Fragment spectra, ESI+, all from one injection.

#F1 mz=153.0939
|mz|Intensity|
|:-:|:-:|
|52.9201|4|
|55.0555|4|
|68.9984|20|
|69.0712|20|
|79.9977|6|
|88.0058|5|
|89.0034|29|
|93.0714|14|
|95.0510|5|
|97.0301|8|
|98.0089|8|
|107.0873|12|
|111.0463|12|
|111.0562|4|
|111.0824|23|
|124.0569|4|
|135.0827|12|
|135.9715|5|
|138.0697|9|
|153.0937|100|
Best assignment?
Losses from the precursor: H2O to 135.0827, C2H2O to 111.0824, C3H6 to 111.0463, CH2O2 to 107.0873. Eluted at 4.8 min.

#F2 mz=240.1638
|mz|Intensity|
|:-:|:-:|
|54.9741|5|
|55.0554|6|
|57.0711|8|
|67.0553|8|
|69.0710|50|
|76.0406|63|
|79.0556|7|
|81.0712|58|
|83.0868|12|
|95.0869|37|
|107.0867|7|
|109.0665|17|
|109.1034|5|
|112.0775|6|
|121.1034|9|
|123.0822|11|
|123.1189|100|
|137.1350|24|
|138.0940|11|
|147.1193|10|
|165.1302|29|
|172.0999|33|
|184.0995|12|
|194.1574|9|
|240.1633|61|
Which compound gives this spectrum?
Losses from the precursor: C5H8 to 172.0999. Eluted at 4.6 min.

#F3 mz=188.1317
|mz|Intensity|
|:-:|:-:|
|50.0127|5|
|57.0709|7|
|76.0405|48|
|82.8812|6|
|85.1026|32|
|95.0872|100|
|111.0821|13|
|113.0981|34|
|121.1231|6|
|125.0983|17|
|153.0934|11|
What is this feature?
Losses from the precursor: H2O + NH3 to 153.0934. Eluted at 4.7 min.

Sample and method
Organism: Mus musculus
Instrument: Q Exactive
Study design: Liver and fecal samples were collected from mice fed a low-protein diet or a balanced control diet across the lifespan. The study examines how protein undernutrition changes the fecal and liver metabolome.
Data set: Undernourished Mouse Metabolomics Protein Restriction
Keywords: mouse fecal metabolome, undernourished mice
